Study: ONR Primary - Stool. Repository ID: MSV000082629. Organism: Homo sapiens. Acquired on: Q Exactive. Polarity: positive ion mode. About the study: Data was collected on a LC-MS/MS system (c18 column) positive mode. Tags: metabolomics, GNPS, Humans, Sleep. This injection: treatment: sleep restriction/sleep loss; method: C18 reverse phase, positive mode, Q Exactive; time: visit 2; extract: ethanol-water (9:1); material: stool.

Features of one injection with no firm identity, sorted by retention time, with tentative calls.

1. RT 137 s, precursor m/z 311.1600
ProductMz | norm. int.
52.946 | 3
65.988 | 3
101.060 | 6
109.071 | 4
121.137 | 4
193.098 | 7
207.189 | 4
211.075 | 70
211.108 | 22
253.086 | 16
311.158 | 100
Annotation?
Formula candidates: C15H23N2O5+, score 0.54. If right, neutral C15H22N2O5, [M+H]+. Assuming C15H23N2O5+: assigned ions: 211.108 C10H15N2O3+, 211.075 C14H11O2+, 193.098 C10H13N2O2+, 101.060 C5H9O2+.

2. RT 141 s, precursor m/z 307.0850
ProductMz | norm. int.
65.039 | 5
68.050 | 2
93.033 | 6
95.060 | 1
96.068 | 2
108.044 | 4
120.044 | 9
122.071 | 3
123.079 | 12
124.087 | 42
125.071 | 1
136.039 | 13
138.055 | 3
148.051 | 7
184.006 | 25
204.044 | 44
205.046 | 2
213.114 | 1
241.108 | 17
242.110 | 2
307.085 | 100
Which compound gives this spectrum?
[M+H]+ of C13H14N4O3S, probably Cc1cc(C)nc(NS(=O)(=O)c2ccc(NC=O)cc2)n1. Likely class: Benzene and substituted derivatives.
Peak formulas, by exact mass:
- 307.085 = C13H15N4O3S+ precursor
- 241.108 = C13H13N4O+
- 204.044 = C6H10N3O3S+
- 184.006 = C7H6NO3S+ (piece *S(=O)(=O)c1ccc(NC=O)cc1)
- 148.051 = C7H6N3O+
- 138.055 = C7H8NO2+
- 136.039 = C7H6NO2+
- 124.087 = C6H10N3+ (piece *Nc1nc(C)cc(C)n1)
- 123.079 = C6H9N3+•
- 122.071 = C6H8N3+ (piece *Nc1nc(C)cc(C)n1)
- 120.044 = C7H6NO+ (piece *c1ccc(NC=O)cc1)
- 108.044 = C6H6NO+
- 93.033 = C6H5O+
- 68.050 = C4H6N+
- 65.039 = C5H5+
Structure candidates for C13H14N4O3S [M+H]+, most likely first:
- Cc1cc(C)nc(NS(=O)(=O)c2ccc(NC=O)cc2)n1, p=0.73
- none of these, p=0.27

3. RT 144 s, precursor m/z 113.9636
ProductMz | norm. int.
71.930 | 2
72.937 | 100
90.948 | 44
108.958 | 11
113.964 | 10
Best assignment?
Likely iron adduct ion: FeC2H4NO+.

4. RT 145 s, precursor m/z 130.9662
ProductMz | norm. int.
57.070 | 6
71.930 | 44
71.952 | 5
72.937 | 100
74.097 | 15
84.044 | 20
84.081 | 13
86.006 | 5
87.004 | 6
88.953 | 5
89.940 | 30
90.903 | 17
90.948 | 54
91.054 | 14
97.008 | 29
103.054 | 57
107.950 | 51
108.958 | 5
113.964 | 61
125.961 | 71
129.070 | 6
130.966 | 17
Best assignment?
Likely inorganic or metal-containing ion.

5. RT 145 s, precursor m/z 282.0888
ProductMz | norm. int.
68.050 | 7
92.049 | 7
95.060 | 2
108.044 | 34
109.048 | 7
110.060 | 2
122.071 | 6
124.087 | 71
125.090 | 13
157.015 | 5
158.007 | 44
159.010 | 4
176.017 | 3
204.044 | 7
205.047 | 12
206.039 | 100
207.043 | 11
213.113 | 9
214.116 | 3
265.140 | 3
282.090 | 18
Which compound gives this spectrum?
Low-mass fragments fit 124.087 C6H10N3+, 122.071 C6H8N3+, 108.044 C6H6NO+, 92.049 C6H6N+, 68.050 C4H6N+.

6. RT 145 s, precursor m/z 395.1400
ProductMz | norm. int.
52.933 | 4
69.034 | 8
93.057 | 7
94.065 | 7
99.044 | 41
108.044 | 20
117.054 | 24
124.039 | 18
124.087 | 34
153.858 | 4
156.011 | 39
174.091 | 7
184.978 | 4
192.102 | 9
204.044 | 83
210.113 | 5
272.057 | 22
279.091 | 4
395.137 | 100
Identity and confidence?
Low-mass fragments fit 124.039 C6H6NO2+, 117.054 C5H9O3+, 108.044 C6H6NO+, 99.044 C5H7O2+, 94.065 C6H8N+, 69.034 C4H5O+. Formula candidates: C22H20FN2O4+, score 0.27.

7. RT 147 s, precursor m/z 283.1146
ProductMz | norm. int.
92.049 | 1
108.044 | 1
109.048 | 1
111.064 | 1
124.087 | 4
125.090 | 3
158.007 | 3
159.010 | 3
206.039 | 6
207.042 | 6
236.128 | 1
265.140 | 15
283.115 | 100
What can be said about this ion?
Tentative composition C12H20NaO6+. A better scan would help confirm this.

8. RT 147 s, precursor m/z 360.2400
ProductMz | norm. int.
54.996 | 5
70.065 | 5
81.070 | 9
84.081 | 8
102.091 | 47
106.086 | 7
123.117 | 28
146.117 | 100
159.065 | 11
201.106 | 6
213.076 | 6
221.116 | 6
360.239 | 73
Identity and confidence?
Low-mass fragments fit 146.117 C7H16NO2+, 123.117 C9H15+, 106.086 C4H12NO2+, 102.091 C5H12NO+, 84.081 C5H10N+, 81.070 C6H9+, 70.065 C4H8N+.

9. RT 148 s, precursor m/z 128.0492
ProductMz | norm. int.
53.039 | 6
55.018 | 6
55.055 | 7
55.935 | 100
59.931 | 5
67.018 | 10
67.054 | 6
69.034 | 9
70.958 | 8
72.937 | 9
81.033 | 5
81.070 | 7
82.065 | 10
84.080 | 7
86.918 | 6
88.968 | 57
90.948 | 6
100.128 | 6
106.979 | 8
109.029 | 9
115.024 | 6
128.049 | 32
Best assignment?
Tentative composition C9H6N+. This ion alone may not settle the call. Much of the strong signal is not assigned to this ion.

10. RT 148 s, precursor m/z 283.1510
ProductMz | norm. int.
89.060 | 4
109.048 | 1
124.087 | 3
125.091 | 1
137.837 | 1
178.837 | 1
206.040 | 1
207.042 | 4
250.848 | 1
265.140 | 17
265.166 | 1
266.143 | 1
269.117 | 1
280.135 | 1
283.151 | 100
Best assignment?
Ion C13H24NaO5+, likely [M+Na]+ of C13H24O5; structure open. A better scan would help confirm this.
Peak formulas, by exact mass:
- 283.151 = C13H24NaO5+ precursor
- 265.140 = C13H22NaO4+
- 89.060 = C4H9O2+

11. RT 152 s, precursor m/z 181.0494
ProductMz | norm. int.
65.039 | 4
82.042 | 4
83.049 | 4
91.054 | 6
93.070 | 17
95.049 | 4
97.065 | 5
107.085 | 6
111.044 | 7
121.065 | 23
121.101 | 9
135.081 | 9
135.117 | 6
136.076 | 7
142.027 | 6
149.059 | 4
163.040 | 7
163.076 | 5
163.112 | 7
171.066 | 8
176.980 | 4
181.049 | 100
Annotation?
Ion C9H9O4+, likely [M+H]+ of C9H8O4; structure open.
Peak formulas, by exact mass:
- 181.049 = C9H9O4+ precursor
- 163.040 = C9H7O3+
- 142.027 = C6H6O4+•
- 111.044 = C6H7O2+
- 97.065 = C6H9O+
- 95.049 = C6H7O+
- 93.070 = C7H9+
- 91.054 = C7H7+
- 83.049 = C5H7O+
- 65.039 = C5H5+
Structure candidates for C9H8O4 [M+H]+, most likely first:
- Aspirin, CC(=O)Oc1ccccc1C(=O)O, p=0.05
- 4-acetoxybenzoic acid, CC(=O)Oc1ccc(C(=O)O)cc1, p=0.04
- 4,11-dioxatricyclo[6.2.1.01,6]undec-9-ene-3,5-dione, O=C1CC23C=CC(CC2C(=O)O1)O3, p=0.03
- none of these, p=0.88

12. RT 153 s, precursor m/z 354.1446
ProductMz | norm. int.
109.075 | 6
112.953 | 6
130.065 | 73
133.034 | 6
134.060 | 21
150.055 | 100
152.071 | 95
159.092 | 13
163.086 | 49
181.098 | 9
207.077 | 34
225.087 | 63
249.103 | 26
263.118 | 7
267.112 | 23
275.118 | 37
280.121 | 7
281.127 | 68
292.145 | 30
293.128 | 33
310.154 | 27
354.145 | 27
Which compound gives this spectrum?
Ion C19H20N3O4+, likely [M+H]+ of C19H19N3O4; structure open.
Peak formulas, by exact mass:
- 354.145 = C19H20N3O4+ precursor
- 310.154 = C18H20N3O2+
- 293.128 = C18H17N2O2+
- 292.145 = C18H18N3O+
- 281.127 = C17H17N2O2+
- 275.118 = C18H15N2O+
- 267.112 = C16H15N2O2+
- 263.118 = C17H15N2O+
- 249.103 = C16H13N2O+
- 225.087 = C10H13N2O4+
- 207.077 = C10H11N2O3+
- 181.098 = C9H13N2O2+
- 163.086 = C9H11N2O+
- 159.092 = C10H11N2+
- 152.071 = C8H10NO2+
- 150.055 = C8H8NO2+
- 134.060 = C8H8NO+
- 130.065 = C9H8N+
- 109.075 = C6H9N2+
Structure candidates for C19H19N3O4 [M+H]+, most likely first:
- Cc1ncc(CO)c(C2NC(C(=O)O)Cc3c2[nH]c2ccccc32)c1O, p=0.46
- Cc1ncc(CO)c(C=NC(Cc2c[nH]c3ccccc23)C(=O)O)c1O, p=0.09
- O=C(O)C1=CC(=CC=NC(Cc2c[nH]c3ccccc23)C(=O)O)CCN1, p=0.03
- none of these, p=0.42

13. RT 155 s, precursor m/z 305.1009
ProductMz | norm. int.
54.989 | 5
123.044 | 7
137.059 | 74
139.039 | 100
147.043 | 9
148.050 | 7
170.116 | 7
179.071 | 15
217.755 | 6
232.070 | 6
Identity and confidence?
Tentatively Symplocosidin, COc1cc(C2Oc3cc(O)cc(O)c3CC2O)ccc1O (C16H16O6, [M+H]+). Likely class: Flavonoids.
Peak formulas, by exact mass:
- 179.071 = C10H11O3+
- 147.043 = C9H7O2+
- 139.039 = C7H7O3+
- 137.059 = C8H9O2+
- 123.044 = C7H7O2+
Structure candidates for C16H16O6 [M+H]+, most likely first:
- Symplocosidin, COc1cc(C2Oc3cc(O)cc(O)c3CC2O)ccc1O, p=0.57
- 4'-O-Methylcatechin, COc1ccc(C2Oc3cc(O)cc(O)c3CC2O)cc1O, p=0.10
- none of these, p=0.33

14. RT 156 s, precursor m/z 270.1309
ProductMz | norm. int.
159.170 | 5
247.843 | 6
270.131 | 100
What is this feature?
Ion formula C11H21NNaO5+; adduct and structure open. This ion alone may not settle the call.

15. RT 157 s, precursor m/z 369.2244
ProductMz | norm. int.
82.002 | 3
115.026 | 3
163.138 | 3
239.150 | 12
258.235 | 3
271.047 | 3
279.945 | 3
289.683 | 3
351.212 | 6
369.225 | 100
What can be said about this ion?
Tentative composition C18H34NaO6+. A better scan would help confirm this.
